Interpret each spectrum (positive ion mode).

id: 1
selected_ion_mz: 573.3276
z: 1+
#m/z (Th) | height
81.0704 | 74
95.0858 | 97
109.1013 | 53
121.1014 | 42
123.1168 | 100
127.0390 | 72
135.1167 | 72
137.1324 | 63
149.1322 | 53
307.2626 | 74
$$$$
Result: C29H49O11+; most likely C29H48O11 as [M+H]+. No structure assigned. Estimated probability 0.86. Elutes at 5.4 min.
Peak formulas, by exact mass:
81.0704 = C6H9+
95.0858 = C7H11+
109.1013 = C8H13+
121.1014 = C9H13+
123.1168 = C9H15+
127.0390 = C6H7O3+
135.1167 = C10H15+
137.1324 = C10H17+
149.1322 = C11H17+
307.2626 = C20H35O2+

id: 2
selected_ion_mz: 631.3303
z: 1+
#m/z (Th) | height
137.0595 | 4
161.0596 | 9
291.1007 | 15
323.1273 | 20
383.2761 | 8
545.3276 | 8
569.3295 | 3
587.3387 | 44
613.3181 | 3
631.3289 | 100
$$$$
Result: C29H52NaO13+; most likely C29H52O13 as [M+Na]+. No structure assigned. A better scan would help confirm this. Estimated probability 0.77. Elutes at 5.4 min.
Peak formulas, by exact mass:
137.0595 = C8H9O2+
161.0596 = C10H9O2+
383.2761 = C20H40NaO5+
545.3276 = C26H50NaO10+ (C3H2O3 lost)
569.3295 = C28H50NaO10+ (CH2O3 lost)
587.3387 = C28H52NaO11+ (CO2 lost)
613.3181 = C29H50NaO12+ (H2O lost)
631.3289 = precursor

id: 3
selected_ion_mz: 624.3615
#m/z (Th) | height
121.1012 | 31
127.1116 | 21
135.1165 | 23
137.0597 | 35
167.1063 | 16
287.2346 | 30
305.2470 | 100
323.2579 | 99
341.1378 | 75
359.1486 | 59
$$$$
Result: Tentative composition C29H54NO13+. A better scan would help confirm this. Estimated probability 0.68. Elutes at 5.4 min.
Peak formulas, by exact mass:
121.1012 = C9H13+
127.1116 = C8H15O+
135.1165 = C10H15+
137.0597 = C8H9O2+
167.1063 = C10H15O2+
305.2470 = C20H33O2+
323.2579 = C20H35O3+
341.1378 = C20H21O5+

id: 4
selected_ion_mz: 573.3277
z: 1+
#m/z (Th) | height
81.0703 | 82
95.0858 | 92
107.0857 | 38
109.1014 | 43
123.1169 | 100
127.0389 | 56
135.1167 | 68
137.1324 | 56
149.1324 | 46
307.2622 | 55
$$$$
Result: C29H49O11+; most likely C29H48O11 as [M+H]+. No structure assigned. Estimated probability 0.86. Elutes at 5.4 min.
Peak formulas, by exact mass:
81.0703 = C6H9+
95.0858 = C7H11+
107.0857 = C8H11+
109.1014 = C8H13+
123.1169 = C9H15+
127.0389 = C6H7O3+
135.1167 = C10H15+
137.1324 = C10H17+
149.1324 = C11H17+
307.2622 = C20H35O2+

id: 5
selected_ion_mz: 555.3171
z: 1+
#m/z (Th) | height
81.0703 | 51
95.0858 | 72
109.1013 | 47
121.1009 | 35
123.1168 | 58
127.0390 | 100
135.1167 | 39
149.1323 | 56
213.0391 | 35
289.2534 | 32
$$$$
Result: C29H47O10+; most likely C29H46O10 as [M+H]+. No structure assigned. Class: Prenol lipids. Estimated probability 0.76. Elutes at 5.4 min.
Peak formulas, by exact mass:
81.0703 = C6H9+
95.0858 = C7H11+
109.1013 = C8H13+
121.1009 = C9H13+
123.1168 = C9H15+
127.0390 = C6H7O3+
135.1167 = C10H15+
149.1323 = C11H17+
213.0391 = C9H9O6+
289.2534 = C20H33O+

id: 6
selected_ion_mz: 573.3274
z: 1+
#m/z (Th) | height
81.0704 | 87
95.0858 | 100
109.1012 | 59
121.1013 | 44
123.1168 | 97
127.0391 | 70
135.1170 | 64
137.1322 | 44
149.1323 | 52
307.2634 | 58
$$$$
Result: C29H49O11+; most likely C29H48O11 as [M+H]+. No structure assigned. Estimated probability 0.87. Elutes at 5.4 min.
Peak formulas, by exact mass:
81.0704 = C6H9+
95.0858 = C7H11+
109.1012 = C8H13+
121.1013 = C9H13+
123.1168 = C9H15+
127.0391 = C6H7O3+
135.1170 = C10H15+
137.1322 = C10H17+
149.1323 = C11H17+
307.2634 = C20H35O2+

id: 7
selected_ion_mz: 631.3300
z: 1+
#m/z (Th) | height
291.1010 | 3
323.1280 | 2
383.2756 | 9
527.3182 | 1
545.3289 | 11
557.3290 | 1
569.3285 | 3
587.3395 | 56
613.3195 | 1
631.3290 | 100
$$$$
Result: C29H52NaO13+; most likely C29H52O13 as [M+Na]+. No structure assigned. Estimated probability 0.83. Elutes at 5.4 min.
Peak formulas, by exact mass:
291.1010 = C19H15O3+
383.2756 = C20H40NaO5+
545.3289 = C26H50NaO10+ (C3H2O3 lost)
569.3285 = C28H50NaO10+ (CH2O3 lost)
587.3395 = C28H52NaO11+ (CO2 lost)
631.3290 = precursor

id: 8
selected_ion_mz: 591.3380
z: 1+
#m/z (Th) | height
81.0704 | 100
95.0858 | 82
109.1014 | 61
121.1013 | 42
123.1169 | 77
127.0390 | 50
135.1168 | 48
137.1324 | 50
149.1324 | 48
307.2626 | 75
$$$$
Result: Tentative composition C29H51O12+. This ion alone may not settle the call. Estimated probability 0.88. Elutes at 5.4 min.
Peak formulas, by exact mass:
81.0704 = C6H9+
95.0858 = C7H11+
109.1014 = C8H13+
121.1013 = C9H13+
123.1169 = C9H15+
127.0390 = C6H7O3+
135.1168 = C10H15+
137.1324 = C10H17+
149.1324 = C11H17+
307.2626 = C20H35O2+

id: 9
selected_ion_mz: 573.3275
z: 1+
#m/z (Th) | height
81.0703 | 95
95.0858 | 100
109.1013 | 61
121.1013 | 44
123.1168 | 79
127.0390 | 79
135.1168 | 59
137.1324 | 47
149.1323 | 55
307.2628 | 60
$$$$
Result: C29H49O11+; most likely C29H48O11 as [M+H]+. No structure assigned. Estimated probability 0.87. Elutes at 5.4 min.
Peak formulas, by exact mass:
81.0703 = C6H9+
95.0858 = C7H11+
109.1013 = C8H13+
121.1013 = C9H13+
123.1168 = C9H15+
127.0390 = C6H7O3+
135.1168 = C10H15+
137.1324 = C10H17+
149.1323 = C11H17+
307.2628 = C20H35O2+

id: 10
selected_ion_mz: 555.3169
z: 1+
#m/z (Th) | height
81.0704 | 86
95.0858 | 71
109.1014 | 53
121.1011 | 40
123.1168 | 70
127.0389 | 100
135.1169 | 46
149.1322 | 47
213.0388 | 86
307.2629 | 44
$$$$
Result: C29H47O10+; most likely C29H46O10 as [M+H]+. No structure assigned. Class: Prenol lipids. Estimated probability 0.75. Elutes at 5.4 min.
Peak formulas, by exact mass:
81.0704 = C6H9+
95.0858 = C7H11+
109.1014 = C8H13+
121.1011 = C9H13+
123.1168 = C9H15+
127.0389 = C6H7O3+
135.1169 = C10H15+
149.1322 = C11H17+
213.0388 = C9H9O6+
307.2629 = C20H35O2+

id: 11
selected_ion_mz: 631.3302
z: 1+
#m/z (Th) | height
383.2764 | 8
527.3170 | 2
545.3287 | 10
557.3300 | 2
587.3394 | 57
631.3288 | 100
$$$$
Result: C29H52NaO13+; most likely C29H52O13 as [M+Na]+. No structure assigned. Estimated probability 0.83. Elutes at 5.4 min.
Peak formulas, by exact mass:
383.2764 = C20H40NaO5+
545.3287 = C26H50NaO10+ (C3H2O3 lost)
587.3394 = C28H52NaO11+ (CO2 lost)
631.3288 = precursor

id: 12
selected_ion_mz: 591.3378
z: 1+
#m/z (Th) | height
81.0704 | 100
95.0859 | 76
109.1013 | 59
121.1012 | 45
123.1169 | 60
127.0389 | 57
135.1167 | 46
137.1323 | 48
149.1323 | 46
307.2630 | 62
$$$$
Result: Tentative composition C29H51O12+. This ion alone may not settle the call. Estimated probability 0.88. Elutes at 5.4 min.
Peak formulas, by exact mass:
81.0704 = C6H9+
95.0859 = C7H11+
109.1013 = C8H13+
121.1012 = C9H13+
123.1169 = C9H15+
127.0389 = C6H7O3+
135.1167 = C10H15+
137.1323 = C10H17+
149.1323 = C11H17+
307.2630 = C20H35O2+

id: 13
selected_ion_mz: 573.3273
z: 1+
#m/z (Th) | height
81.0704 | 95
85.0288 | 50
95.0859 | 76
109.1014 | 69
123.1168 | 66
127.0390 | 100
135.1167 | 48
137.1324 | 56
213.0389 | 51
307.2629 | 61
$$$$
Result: C29H49O11+; most likely C29H48O11 as [M+H]+. No structure assigned. Estimated probability 0.87. Elutes at 5.4 min.
Peak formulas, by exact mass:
81.0704 = C6H9+
85.0288 = C4H5O2+
95.0859 = C7H11+
109.1014 = C8H13+
123.1168 = C9H15+
127.0390 = C6H7O3+
135.1167 = C10H15+
137.1324 = C10H17+
213.0389 = C9H9O6+
307.2629 = C20H35O2+

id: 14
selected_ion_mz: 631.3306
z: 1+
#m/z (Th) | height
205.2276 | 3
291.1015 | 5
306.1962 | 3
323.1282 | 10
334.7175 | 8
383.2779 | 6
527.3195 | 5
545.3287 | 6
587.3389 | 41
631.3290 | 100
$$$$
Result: C29H52NaO13+; most likely C29H52O13 as [M+Na]+. No structure assigned. A better scan would help confirm this. Estimated probability 0.77. Elutes at 5.5 min.
Peak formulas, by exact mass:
291.1015 = C19H15O3+
323.1282 = C20H19O4+
545.3287 = C26H50NaO10+ (C3H2O3 lost)
587.3389 = C28H52NaO11+ (CO2 lost)
631.3290 = precursor

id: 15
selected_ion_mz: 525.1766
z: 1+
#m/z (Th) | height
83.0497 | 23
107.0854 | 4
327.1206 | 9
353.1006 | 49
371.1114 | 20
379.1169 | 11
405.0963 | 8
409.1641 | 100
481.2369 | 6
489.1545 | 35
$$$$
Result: Losses from the precursor: 2 H2O to 489.1545. Tentative formulas, best first: C28H29O10+, score 0.74. Under C28H29O10+: fragment formulas: 489.1545 C28H25O8+, 409.1641 C24H25O6+, 405.0963 C23H17O7+, 379.1169 C22H19O6+, 371.1114 C20H19O7+, 353.1006 C20H17O6+, 107.0854 C8H11+, 83.0497 C5H7O+. Elutes at 5.5 min.

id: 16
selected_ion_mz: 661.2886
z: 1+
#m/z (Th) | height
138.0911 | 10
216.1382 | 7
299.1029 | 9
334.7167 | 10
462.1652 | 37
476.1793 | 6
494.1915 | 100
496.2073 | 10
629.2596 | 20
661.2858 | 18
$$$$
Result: C35H41N4O9+; most likely C35H40N4O9 as [M+H]+. No structure assigned. Class: Tetrapyrroles and derivatives. Estimated probability 0.90. Elutes at 5.5 min.
Peak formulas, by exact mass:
138.0911 = C8H12NO+
216.1382 = C14H18NO+
299.1029 = C16H15N2O4+
462.1652 = C25H24N3O6+
494.1915 = C26H28N3O7+
496.2073 = C26H30N3O7+
629.2596 = C34H37N4O8+ (CH4O lost)
661.2858 = precursor

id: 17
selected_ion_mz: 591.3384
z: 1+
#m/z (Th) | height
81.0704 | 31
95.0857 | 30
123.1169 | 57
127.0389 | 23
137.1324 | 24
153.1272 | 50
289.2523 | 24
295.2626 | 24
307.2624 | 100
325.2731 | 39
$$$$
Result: Tentative composition C29H51O12+. This ion alone may not settle the call. Estimated probability 0.76. Elutes at 5.5 min.
Peak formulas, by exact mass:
81.0704 = C6H9+
95.0857 = C7H11+
123.1169 = C9H15+
127.0389 = C6H7O3+
137.1324 = C10H17+
153.1272 = C10H17O+
289.2523 = C20H33O+
295.2626 = C19H35O2+
307.2624 = C20H35O2+
325.2731 = C20H37O3+

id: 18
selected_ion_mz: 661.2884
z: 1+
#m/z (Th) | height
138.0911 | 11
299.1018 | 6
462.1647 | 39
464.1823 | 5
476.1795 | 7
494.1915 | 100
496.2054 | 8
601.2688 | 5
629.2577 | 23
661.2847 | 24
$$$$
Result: C35H41N4O9+; most likely C35H40N4O9 as [M+H]+. No structure assigned. Class: Tetrapyrroles and derivatives. Estimated probability 0.89. Elutes at 5.5 min.
Peak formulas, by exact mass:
138.0911 = C8H12NO+
299.1018 = C16H15N2O4+
462.1647 = C25H24N3O6+
464.1823 = C25H26N3O6+
494.1915 = C26H28N3O7+
601.2688 = C33H37N4O7+ (C2H4O2 lost)
661.2847 = precursor

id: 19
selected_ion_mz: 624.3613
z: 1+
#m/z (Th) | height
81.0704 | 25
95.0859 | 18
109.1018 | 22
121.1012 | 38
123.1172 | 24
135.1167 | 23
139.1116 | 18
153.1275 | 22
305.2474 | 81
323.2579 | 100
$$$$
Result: Tentative composition C29H54NO13+. A better scan would help confirm this. Estimated probability 0.66. Elutes at 5.5 min.
Peak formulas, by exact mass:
81.0704 = C6H9+
95.0859 = C7H11+
109.1018 = C8H13+
121.1012 = C9H13+
123.1172 = C9H15+
135.1167 = C10H15+
139.1116 = C9H15O+
153.1275 = C10H17O+
305.2474 = C20H33O2+
323.2579 = C20H35O3+

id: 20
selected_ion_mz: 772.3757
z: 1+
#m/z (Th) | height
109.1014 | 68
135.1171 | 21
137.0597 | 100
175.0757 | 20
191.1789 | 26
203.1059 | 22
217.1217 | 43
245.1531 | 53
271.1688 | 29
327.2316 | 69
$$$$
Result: Fragments with one fitting formula: 135.1171 C10H15+, 109.1014 C8H13+. Elutes at 5.5 min.

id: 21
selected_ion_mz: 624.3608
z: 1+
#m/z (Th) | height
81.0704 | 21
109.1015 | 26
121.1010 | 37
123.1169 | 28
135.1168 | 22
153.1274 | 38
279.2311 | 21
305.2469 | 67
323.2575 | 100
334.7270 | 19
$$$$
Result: Fragments with one fitting formula: 135.1168 C10H15+, 123.1169 C9H15+, 121.1010 C9H13+, 109.1015 C8H13+, 81.0704 C6H9+. Tentative formulas, best first: C29H54NO13+, score 0.31. Elutes at 5.5 min.

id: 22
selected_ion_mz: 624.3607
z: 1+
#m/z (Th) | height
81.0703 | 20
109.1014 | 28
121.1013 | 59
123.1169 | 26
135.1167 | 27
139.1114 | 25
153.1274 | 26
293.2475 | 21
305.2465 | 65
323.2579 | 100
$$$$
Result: Tentative composition C29H54NO13+. A better scan would help confirm this. Estimated probability 0.58. Elutes at 5.6 min.
Peak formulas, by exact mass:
81.0703 = C6H9+
109.1014 = C8H13+
121.1013 = C9H13+
123.1169 = C9H15+
135.1167 = C10H15+
139.1114 = C9H15O+
153.1274 = C10H17O+
293.2475 = C19H33O2+
305.2465 = C20H33O2+
323.2579 = C20H35O3+

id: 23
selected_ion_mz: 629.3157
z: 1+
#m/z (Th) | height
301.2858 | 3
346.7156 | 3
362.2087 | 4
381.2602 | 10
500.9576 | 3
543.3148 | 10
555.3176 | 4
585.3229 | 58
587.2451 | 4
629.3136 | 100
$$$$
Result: The ion is C31H49O13+. A better scan would help confirm this. Elutes at 5.6 min.

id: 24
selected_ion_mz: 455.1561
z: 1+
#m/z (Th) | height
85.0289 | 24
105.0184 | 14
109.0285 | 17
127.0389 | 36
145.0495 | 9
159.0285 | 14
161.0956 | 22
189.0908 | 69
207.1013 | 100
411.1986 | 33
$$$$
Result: Tentative composition C21H27O11+. Estimated probability 0.51. Elutes at 5.6 min.
Peak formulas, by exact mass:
85.0289 = C4H5O2+
105.0184 = C3H5O4+
109.0285 = C6H5O2+
127.0389 = C6H7O3+
145.0495 = C6H9O4+
159.0285 = C6H7O5+
161.0956 = C11H13O+
189.0908 = C12H13O2+
207.1013 = C12H15O3+

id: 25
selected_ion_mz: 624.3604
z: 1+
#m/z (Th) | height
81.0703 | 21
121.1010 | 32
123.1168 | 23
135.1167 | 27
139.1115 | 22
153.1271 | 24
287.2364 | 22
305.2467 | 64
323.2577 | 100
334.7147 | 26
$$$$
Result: Fragments with one fitting formula: 135.1167 C10H15+, 123.1168 C9H15+, 121.1010 C9H13+, 81.0703 C6H9+. Tentative formulas, best first: C29H54NO13+, score 0.39. Elutes at 5.6 min.

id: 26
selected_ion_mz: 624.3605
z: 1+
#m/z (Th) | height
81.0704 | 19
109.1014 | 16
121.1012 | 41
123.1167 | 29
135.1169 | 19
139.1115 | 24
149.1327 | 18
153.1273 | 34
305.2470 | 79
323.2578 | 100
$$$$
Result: Fragments with one fitting formula: 149.1327 C11H17+, 135.1169 C10H15+, 123.1167 C9H15+, 121.1012 C9H13+, 109.1014 C8H13+, 81.0704 C6H9+. Tentative formulas, best first: C29H54NO13+, score 0.43. Elutes at 5.6 min.

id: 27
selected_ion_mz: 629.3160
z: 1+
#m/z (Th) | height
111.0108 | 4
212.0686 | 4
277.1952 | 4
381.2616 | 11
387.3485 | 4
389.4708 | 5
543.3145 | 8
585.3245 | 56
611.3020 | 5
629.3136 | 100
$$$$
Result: Tentative composition C31H49O13+. A better scan would help confirm this. Estimated probability 0.72. Elutes at 5.6 min.
Peak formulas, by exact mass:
277.1952 = C21H25+
543.3145 = C28H47O10+ (C3H2O3 lost)
585.3245 = C30H49O11+ (CO2 lost)
629.3136 = precursor

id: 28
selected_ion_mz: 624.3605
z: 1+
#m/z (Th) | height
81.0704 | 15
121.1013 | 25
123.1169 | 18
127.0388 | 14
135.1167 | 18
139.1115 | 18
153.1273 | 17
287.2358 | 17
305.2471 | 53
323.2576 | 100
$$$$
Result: Fragments with one fitting formula: 135.1167 C10H15+, 123.1169 C9H15+, 121.1013 C9H13+, 81.0704 C6H9+. Tentative formulas, best first: C29H54NO13+, score 0.38. Elutes at 5.6 min.

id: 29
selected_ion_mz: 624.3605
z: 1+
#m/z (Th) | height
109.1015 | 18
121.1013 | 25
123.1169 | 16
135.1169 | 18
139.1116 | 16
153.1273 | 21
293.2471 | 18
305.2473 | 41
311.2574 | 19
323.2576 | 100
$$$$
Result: Fragments with one fitting formula: 135.1169 C10H15+, 123.1169 C9H15+, 121.1013 C9H13+, 109.1015 C8H13+. Tentative formulas, best first: C29H54NO13+, score 0.45. Elutes at 5.6 min.

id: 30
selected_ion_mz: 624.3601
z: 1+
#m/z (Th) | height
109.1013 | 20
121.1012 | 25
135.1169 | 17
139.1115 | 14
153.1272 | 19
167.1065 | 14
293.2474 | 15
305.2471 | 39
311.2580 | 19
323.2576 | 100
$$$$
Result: Tentative formulas, best first: C29H54NO13+, score 0.59. Top candidate: [M+NH4]+ of C29H50O13. Under C29H54NO13+: peaks explained: 323.2576 C20H35O3+, 311.2580 C19H35O3+, 305.2471 C20H33O2+, 293.2474 C19H33O2+, 167.1065 C10H15O2+, 153.1272 C10H17O+, 139.1115 C9H15O+, 135.1169 C10H15+, 121.1012 C9H13+, 109.1013 C8H13+. Elutes at 5.6 min.

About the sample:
Sample origin: Anethum foeniculum
Mass spectrometer: Orbitrap Fusion
Study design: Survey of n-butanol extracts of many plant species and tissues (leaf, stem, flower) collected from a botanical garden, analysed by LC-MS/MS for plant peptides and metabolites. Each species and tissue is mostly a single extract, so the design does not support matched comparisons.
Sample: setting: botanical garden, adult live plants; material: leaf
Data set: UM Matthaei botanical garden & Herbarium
